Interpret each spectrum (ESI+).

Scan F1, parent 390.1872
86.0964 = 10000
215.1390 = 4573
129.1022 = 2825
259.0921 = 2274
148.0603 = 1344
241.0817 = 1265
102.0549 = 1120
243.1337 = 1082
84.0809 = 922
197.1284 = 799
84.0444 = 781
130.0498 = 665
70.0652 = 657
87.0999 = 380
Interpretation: Tentatively Leu-Glu-Glu, CC(C)CC(N)C(=O)NC(CCC(=O)O)C(=O)NC(CCC(=O)O)C(=O)O or a related isomer (C16H27N3O8, [M+H]+). Class: Polypeptides. A better scan would help confirm this. Estimated probability 0.51. It comes off at 2.2 min.
Fragment ions: 70.0652: C4H8N+ | 84.0444: C4H6NO+ | 84.0809: C5H10N+ | 86.0964: C5H12N+ | 102.0549: C4H8NO2+ | 129.1022: C6H13N2O+ | 130.0498: C5H8NO3+ | 148.0603: C5H10NO4+ | 197.1284: C10H17N2O2+ | 215.1390: C10H19N2O3+ | 241.0817: C10H13N2O5+ | 243.1337: C11H19N2O4+ | 259.0921: C10H15N2O6+
Structure candidates for C16H27N3O8 [M+H]+, most likely first: Leu-Glu-Glu, CC(C)CC(N)C(=O)NC(CCC(=O)O)C(=O)NC(CCC(=O)O)C(=O)O: 0.33 | Ile-Glu-Glu, CCC(C)C(N)C(=O)NC(CCC(=O)O)C(=O)NC(CCC(=O)O)C(=O)O: 0.04 | none of these: 0.63

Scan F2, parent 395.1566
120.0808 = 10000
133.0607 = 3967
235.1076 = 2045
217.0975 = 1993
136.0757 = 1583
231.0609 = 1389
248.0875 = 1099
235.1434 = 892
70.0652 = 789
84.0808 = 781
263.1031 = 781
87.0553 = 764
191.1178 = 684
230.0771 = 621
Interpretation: Tentatively Phe-Asp-Asn, NC(=O)CC(NC(=O)C(CC(=O)O)NC(=O)C(N)Cc1ccccc1)C(=O)O or a related isomer (C17H22N4O7, [M+H]+). Class: Polypeptides. Estimated probability 0.69. It comes off at 2.1 min.
Fragment ions: 70.0652: C4H8N+ | 84.0808: C5H10N+ | 87.0553: C3H7N2O+ | 120.0808: C8H10N+ | 133.0607: C4H9N2O3+ | 136.0757: C8H10NO+ | 191.1178: C11H15N2O+ | 217.0975: C12H13N2O2+ | 230.0771: C8H12N3O5+ | 231.0609: C8H11N2O6+ | 235.1076: C12H15N2O3+ | 235.1434: C13H19N2O2+ | 248.0875: C8H14N3O6+ | 263.1031: C13H15N2O4+
Structure candidates for C17H22N4O7 [M+H]+, most likely first: Phe-Asp-Asn, NC(=O)CC(NC(=O)C(CC(=O)O)NC(=O)C(N)Cc1ccccc1)C(=O)O: 0.69 | none of these: 0.31

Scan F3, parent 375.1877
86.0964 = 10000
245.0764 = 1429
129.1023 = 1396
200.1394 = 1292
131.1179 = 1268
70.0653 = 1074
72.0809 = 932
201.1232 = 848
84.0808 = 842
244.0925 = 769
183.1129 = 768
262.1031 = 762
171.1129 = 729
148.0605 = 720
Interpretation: Tentatively Ile-Asp-Gln, CCC(C)C(N)C(=O)NC(CC(=O)O)C(=O)NC(CCC(N)=O)C(=O)O or a related isomer (C15H26N4O7, [M+H]+). Estimated probability 0.51. It comes off at 2.1 min.
Fragment ions: 70.0653: C4H8N+ | 72.0809: C4H10N+ | 84.0808: C5H10N+ | 86.0964: C5H12N+ | 129.1023: C6H13N2O+ | 131.1179: C6H15N2O+ | 148.0605: C5H10NO4+ | 171.1129: C8H15N2O2+ | 183.1129: C9H15N2O2+ | 200.1394: C9H18N3O2+ | 201.1232: C9H17N2O3+ | 244.0925: C9H14N3O5+ | 245.0764: C9H13N2O6+ | 262.1031: C9H16N3O6+

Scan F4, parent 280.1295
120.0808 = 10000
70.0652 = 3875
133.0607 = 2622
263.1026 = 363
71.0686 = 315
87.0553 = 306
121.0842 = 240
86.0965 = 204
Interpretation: Tentatively Phe-Asn, NC(=O)CC(NC(=O)C(N)Cc1ccccc1)C(=O)O or a related isomer (C13H17N3O4, [M+H]+). Class: Carboxylic acids and derivatives. Estimated probability 0.58. It comes off at 2.0 min.
Fragment ions: 70.0652: C4H8N+ | 120.0808: C8H10N+ | 133.0607: C4H9N2O3+
Structure candidates for C13H17N3O4 [M+H]+, most likely first: Phe-Asn, NC(=O)CC(NC(=O)C(N)Cc1ccccc1)C(=O)O: 0.58 | none of these: 0.42

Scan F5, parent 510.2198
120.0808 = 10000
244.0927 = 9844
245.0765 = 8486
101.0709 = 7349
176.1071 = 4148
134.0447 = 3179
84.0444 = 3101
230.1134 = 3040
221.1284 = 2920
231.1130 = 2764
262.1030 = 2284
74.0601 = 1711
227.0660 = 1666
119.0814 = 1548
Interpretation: Ranked ion formulas (unconfirmed): C22H32N5O9+, score 0.12. Fragments with one fitting formula: 120.0808 C8H10N+, 119.0814 C4H11N2O2+, 101.0709 C4H9N2O+, 84.0444 C4H6NO+, 74.0601 C3H8NO+. It comes off at 2.2 min.

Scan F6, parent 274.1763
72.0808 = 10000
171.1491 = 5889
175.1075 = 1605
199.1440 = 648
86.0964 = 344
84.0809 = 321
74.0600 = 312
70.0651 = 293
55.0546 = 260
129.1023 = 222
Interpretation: Tentatively Val-Val-Gly, CC(C)C(N)C(=O)NC(C(=O)NCC(=O)O)C(C)C or a related isomer (C12H23N3O4, [M+H]+). Estimated probability 0.59. It comes off at 1.9 min.
Fragment ions: 72.0808: C4H10N+ | 171.1491: C9H19N2O+ | 175.1075: C7H15N2O3+ (loss of C5H9NO) | 199.1440: C10H19N2O2+ (loss of C2H5NO2)
Structure candidates for C12H23N3O4 [M+H]+, most likely first: Val-Val-Gly, CC(C)C(N)C(=O)NC(C(=O)NCC(=O)O)C(C)C: 0.59 | none of these: 0.41

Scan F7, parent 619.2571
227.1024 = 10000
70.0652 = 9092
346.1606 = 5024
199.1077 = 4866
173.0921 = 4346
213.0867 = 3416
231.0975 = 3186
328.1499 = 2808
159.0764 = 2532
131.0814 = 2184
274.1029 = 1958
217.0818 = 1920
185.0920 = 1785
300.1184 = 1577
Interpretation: Tentative composition C24H39N6O13+. Estimated probability 0.55. It comes off at 2.1 min.
Fragment ions: 70.0652: C4H8N+ | 131.0814: C5H11N2O2+ | 159.0764: C6H11N2O3+ | 173.0921: C7H13N2O3+ | 185.0920: C8H13N2O3+ | 199.1077: C9H15N2O3+ | 213.0867: C9H13N2O4+ | 217.0818: C8H13N2O5+ | 227.1024: C10H15N2O4+ | 231.0975: C9H15N2O5+ | 274.1029: C10H16N3O6+ | 300.1184: C12H18N3O6+ | 328.1499: C14H22N3O6+ | 346.1606: C14H24N3O7+
Structure candidates for C24H38N6O13 [M+H]+, most likely first: CC(NC(=O)C(CO)NC(=O)C(NC(=O)C(CCC(=O)O)NC(=O)C1CCCN1)C(C)O)C(=O)NC(CC(=O)O)C(=O)O (in silico): 0.10 | CC(NC(=O)C(CCC(=O)O)NC(=O)C1CCCN1)C(=O)NC(CO)C(=O)NC(CC(=O)O)C(=O)NC(C(=O)O)C(C)O (in silico): 0.03 | none of these: 0.87

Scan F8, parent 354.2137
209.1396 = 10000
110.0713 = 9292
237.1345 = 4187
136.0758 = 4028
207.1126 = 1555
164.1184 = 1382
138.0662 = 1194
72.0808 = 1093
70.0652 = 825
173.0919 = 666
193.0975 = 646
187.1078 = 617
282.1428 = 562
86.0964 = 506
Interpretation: Tentatively CC(C)C(NC(=O)C(NC(=O)C(N)Cc1cnc[nH]1)C(C)C)C(=O)O or a related isomer (C16H27N5O4, [M+H]+). Estimated probability 0.65. It comes off at 2.0 min.
Fragment ions: 70.0652: C4H8N+ | 72.0808: C4H10N+ | 86.0964: C5H12N+ | 110.0713: C5H8N3+ | 136.0758: C8H10NO+ | 138.0662: C6H8N3O+ | 164.1184: C9H14N3+ | 173.0919: C7H13N2O3+ | 187.1078: C8H15N2O3+ | 193.0975: C10H13N2O2+ | 207.1126: C11H15N2O2+ | 209.1396: C10H17N4O+ | 237.1345: C11H17N4O2+
Structure candidates for C16H27N5O4 [M+H]+, most likely first: CC(C)C(NC(=O)C(NC(=O)C(N)Cc1cnc[nH]1)C(C)C)C(=O)O: 0.65 | none of these: 0.35

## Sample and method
Organism listed for the study: Mammalia
Acquired on: Q Exactive
Study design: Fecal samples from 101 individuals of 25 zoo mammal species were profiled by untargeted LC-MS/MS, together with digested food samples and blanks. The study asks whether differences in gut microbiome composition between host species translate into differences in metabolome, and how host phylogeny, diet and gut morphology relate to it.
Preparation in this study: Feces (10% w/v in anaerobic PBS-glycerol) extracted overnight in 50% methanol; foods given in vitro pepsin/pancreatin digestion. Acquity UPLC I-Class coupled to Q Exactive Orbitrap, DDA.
Sample metadata: material: in vitro digested food; extract: 50% methanol; method: LC-MS/MS, Q Exactive, DDA
Study: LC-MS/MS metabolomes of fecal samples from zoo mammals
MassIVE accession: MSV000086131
